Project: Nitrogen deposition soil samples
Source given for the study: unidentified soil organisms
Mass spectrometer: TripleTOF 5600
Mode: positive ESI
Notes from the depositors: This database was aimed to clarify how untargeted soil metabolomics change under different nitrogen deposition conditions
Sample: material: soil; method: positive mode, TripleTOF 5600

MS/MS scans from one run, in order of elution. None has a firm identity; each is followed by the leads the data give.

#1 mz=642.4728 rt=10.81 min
m/z=83.0839 | ab=351
m/z=276.2322 | ab=320
m/z=308.2559 | ab=1351 | annotation=C17H35NNaO2+
m/z=318.2757 | ab=2404 | annotation=C19H37NNaO+
m/z=360.3148 | ab=2739 | annotation=C20H42NO4+
m/z=360.3354 | ab=2000
m/z=374.2393 | ab=372
m/z=381.2931 | ab=751
m/z=398.2506 | ab=1152
m/z=495.4346 | ab=428 | annotation=C29H60NaO4+
m/z=563.4442 | ab=8882 | annotation=C36H60NaO3+ (CH5NO3 lost)
m/z=563.5011 | ab=1371
m/z=574.4838 | ab=461
m/z=574.5022 | ab=1846
m/z=642.4711 | ab=10000 | annotation=C37H65NNaO6+ precursor
-> Best ion formula, uncertain: C37H65NNaO6+. Another ion of the same compound would help confirm this. Confidence 0.72.

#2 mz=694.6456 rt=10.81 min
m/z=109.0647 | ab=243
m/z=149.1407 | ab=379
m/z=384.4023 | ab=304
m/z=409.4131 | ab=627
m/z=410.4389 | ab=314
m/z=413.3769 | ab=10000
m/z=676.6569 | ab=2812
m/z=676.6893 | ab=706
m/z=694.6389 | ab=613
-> Ranked ion formulas (unconfirmed): C42H84N3O4+, score 0.33.

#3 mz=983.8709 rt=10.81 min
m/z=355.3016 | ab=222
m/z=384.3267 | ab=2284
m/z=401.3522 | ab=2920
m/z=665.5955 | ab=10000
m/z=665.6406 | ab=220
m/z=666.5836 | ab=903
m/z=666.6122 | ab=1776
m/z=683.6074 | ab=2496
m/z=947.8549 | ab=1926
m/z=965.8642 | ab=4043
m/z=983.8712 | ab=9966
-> Neutral losses: H2O to 965.8642, 2 H2O to 947.8549.
